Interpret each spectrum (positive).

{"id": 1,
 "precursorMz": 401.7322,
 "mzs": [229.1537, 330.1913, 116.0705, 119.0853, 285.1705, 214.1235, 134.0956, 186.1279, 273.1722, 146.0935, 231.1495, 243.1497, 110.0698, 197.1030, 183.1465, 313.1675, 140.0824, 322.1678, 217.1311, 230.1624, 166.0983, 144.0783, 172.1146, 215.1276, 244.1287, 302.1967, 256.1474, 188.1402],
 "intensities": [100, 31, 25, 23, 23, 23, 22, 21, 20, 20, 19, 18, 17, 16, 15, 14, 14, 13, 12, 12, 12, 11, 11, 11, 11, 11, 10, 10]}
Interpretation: By mass alone: 134.0956 C9H12N+, 116.0705 C5H10NO2+. tR 7.0 min.

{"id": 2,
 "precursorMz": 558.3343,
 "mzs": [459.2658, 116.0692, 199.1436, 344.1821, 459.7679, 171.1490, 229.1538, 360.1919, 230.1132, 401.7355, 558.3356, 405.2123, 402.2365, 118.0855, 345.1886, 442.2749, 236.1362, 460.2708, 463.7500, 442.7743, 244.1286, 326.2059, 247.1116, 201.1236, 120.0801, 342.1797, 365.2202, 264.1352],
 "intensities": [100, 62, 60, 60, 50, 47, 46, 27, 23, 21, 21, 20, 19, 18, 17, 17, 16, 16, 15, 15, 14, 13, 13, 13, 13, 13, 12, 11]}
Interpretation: By mass alone: 120.0801 C8H10N+, 118.0855 C5H12NO2+, 116.0692 C5H10NO2+. tR 6.4 min.

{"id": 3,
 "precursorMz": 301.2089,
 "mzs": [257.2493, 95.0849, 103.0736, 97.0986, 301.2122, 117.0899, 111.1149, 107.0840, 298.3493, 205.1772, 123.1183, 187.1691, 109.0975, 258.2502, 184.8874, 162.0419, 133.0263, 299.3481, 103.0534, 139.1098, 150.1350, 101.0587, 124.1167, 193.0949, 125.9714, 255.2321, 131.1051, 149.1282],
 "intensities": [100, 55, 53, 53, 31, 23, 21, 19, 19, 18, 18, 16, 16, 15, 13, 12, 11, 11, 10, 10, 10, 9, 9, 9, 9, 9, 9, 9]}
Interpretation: By mass alone: 111.1149 C8H15+, 97.0986 C7H13+. tR 13.2 min.

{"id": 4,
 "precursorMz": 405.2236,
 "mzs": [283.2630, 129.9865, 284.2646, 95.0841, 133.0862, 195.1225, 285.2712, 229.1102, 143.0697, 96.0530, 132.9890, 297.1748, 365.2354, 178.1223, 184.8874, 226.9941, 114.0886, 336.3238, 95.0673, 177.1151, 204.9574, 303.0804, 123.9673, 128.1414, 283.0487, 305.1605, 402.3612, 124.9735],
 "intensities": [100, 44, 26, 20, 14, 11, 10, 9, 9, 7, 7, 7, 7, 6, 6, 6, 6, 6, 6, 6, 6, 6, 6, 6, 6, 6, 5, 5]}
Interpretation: Best ion formula, uncertain: C18H38NaO6S+. This spectrum alone may not be enough to confirm it. tR 13.3 min.

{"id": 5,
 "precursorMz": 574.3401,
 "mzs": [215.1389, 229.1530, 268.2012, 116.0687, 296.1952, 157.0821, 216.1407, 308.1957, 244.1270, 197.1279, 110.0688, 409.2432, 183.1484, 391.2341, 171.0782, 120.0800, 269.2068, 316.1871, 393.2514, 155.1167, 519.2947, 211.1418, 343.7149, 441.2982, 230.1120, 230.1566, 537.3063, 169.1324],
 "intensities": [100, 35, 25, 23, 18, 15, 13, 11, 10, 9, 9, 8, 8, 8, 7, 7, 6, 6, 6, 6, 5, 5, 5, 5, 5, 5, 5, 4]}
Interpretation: By mass alone: 120.0800 C8H10N+, 116.0687 C5H10NO2+. tR 6.7 min.

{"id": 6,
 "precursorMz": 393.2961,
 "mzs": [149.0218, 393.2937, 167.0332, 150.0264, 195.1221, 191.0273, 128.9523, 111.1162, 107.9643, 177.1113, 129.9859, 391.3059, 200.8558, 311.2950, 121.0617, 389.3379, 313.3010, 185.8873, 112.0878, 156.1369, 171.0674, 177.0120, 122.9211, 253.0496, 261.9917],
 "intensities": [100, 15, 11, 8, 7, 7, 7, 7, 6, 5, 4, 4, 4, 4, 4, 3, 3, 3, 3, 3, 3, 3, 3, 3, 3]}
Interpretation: Best ion formula, uncertain: C22H42NaO4+. This scan alone may not settle the call. tR 14.3 min.

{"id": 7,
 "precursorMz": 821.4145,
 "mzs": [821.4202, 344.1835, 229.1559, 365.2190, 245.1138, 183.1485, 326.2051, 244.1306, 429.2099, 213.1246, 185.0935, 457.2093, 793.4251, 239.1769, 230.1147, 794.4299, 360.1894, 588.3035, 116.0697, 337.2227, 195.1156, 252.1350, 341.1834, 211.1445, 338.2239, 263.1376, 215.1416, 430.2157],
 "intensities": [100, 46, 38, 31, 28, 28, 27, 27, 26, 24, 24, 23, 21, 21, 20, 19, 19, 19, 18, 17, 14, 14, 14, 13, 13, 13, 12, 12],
 "assignment": ["C41H57N8O10+ (precursor)", "", "C16H21O+", "", "", "C10H19N2O+", "", "", "", "C15H17O+", "C13H13O+", "", "C40H57N8O9+ (loss of CO)", "C18H23+", "", "", "", "", "C5H10NO2+", "", "C15H15+", "C17H18NO+", "", "C16H19+", "", "", "C15H19O+", ""]}
Interpretation: Likely formula C41H56N8O10 ([M+H]+, ion C41H57N8O10+). This scan alone may not settle the call. tR 6.7 min.

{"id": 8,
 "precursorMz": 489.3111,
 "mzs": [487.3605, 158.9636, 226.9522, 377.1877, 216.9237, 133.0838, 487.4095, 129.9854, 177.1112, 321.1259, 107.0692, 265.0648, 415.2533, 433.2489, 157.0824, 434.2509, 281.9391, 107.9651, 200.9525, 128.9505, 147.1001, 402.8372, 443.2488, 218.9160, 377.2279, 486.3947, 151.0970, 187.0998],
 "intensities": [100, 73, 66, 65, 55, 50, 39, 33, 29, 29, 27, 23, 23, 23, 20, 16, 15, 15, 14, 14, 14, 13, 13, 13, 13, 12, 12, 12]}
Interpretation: Ion formula C29H46O4P+; adduct and structure open. This scan alone may not settle the call. Much of the strong signal is not assigned to this ion. tR 14.4 min.

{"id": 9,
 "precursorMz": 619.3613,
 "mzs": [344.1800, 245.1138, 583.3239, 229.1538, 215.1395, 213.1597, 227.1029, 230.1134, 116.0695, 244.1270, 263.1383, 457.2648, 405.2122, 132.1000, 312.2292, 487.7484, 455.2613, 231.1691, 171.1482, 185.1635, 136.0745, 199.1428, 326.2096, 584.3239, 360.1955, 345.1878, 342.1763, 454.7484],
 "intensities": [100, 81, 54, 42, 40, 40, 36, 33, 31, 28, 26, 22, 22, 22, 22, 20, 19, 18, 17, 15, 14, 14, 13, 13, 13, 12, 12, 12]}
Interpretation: Neutral losses: H2O + NH3 to 584.3239. By mass alone: 116.0695 C5H10NO2+. tR 6.5 min.

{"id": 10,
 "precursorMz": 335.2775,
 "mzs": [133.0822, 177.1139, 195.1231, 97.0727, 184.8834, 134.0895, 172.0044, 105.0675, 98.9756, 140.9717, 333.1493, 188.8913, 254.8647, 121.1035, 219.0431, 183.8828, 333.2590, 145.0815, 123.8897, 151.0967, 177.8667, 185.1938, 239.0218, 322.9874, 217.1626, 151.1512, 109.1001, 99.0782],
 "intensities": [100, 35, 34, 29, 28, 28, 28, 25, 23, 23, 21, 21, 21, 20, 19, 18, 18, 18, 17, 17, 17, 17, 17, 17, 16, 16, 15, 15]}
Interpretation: Unknown. tR 10.2 min.

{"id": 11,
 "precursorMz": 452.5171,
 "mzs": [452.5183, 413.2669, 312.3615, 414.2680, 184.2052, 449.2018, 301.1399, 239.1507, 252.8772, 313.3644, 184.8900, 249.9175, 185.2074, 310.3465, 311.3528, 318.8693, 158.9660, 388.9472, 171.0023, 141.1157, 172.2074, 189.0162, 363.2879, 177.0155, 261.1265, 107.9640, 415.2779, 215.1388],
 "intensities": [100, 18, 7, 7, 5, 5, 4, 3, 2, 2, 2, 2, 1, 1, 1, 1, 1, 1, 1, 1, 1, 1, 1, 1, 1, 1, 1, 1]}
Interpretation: Best ion formula, uncertain: C31H66N+. tR 14.2 min.

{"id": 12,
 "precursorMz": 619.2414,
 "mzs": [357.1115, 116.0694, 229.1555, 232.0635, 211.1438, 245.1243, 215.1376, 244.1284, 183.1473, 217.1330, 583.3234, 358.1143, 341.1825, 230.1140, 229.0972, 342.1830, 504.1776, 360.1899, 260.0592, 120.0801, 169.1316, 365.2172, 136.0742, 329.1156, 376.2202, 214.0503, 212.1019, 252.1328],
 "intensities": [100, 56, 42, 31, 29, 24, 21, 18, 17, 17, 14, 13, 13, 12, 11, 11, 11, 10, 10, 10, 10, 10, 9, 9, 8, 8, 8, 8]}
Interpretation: By mass alone: 120.0801 C8H10N+, 116.0694 C5H10NO2+. tR 6.3 min.

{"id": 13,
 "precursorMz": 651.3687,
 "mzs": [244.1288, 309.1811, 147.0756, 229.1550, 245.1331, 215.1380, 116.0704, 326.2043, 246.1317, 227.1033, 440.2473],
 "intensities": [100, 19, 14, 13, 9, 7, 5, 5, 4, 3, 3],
 "assignment": ["", "", "C5H11N2O3+", "", "", "C10H19N2O3+", "C5H10NO2+", "C16H28N3O4+", "", "", ""]}
Interpretation: Likely formula C31H50N6O9 ([M+H]+, ion C31H51N6O9+). tR 6.8 min.
Chance of each structure for C31H50N6O9 [M+H]+: 0.14 CCCCCC=CC(=O)NC(CO)C(=O)N1CCCC1C(=O)NC(C(=O)N1CCCC1C(=O)NC(CCC(N)=O)C(=O)O)C(C)C (in silico) | 0.86 something else

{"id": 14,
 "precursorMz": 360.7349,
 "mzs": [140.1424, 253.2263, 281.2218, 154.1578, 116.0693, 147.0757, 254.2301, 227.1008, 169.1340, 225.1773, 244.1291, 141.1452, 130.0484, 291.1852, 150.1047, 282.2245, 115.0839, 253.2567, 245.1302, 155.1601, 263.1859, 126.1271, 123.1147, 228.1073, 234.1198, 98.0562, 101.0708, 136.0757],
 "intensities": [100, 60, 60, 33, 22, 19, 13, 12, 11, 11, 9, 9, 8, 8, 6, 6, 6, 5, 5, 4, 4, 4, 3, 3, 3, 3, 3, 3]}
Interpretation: By mass alone: 154.1578 C10H20N+, 140.1424 C9H18N+, 116.0693 C5H10NO2+, 115.0839 C5H11N2O+. tR 6.5 min.

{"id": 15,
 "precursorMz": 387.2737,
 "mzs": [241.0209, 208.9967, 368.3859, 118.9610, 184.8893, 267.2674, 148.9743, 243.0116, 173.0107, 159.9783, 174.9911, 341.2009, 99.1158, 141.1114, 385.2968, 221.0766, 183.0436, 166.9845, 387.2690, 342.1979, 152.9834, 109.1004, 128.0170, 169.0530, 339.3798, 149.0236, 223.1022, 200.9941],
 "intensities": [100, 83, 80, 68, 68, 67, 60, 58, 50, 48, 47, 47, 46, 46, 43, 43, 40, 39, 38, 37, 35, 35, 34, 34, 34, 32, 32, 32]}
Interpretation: By mass alone: 99.1158 C7H15+. tR 13.5 min.

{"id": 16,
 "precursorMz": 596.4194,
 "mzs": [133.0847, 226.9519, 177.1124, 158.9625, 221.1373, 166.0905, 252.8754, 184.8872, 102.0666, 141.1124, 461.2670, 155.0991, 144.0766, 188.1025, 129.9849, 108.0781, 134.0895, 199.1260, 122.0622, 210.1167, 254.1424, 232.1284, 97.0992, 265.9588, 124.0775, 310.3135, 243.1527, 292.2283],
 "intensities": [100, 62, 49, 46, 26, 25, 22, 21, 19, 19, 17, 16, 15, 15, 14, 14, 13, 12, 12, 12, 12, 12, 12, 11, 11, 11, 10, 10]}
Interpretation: By mass alone: 97.0992 C7H13+. tR 14.4 min.

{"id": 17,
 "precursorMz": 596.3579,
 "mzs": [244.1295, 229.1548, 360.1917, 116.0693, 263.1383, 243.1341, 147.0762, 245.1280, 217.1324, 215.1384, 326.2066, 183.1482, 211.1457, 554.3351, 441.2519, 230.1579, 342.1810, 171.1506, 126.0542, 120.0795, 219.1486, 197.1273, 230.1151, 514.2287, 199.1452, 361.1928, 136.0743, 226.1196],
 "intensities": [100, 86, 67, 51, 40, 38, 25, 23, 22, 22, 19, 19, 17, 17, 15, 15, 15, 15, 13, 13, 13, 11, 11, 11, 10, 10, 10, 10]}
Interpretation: By mass alone: 116.0693 C5H10NO2+. tR 6.4 min.

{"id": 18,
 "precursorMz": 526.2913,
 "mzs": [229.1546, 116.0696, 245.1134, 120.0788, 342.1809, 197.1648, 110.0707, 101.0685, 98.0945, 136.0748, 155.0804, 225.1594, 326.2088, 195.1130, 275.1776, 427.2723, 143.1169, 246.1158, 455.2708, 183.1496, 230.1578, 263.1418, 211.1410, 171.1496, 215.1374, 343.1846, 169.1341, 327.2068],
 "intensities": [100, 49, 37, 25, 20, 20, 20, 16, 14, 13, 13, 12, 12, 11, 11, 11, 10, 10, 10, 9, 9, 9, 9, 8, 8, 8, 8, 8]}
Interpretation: By mass alone: 116.0696 C5H10NO2+, 101.0685 C4H9N2O+, 98.0945 C6H12N+. tR 6.3 min.

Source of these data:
Listed for the study as a whole: Xenorhabdus, Photorhabdus
Acquired on: impact
Preparation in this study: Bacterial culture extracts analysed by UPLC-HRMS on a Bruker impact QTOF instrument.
Study: Xenorhabdus Photorhabdus GoetheUni
Accession: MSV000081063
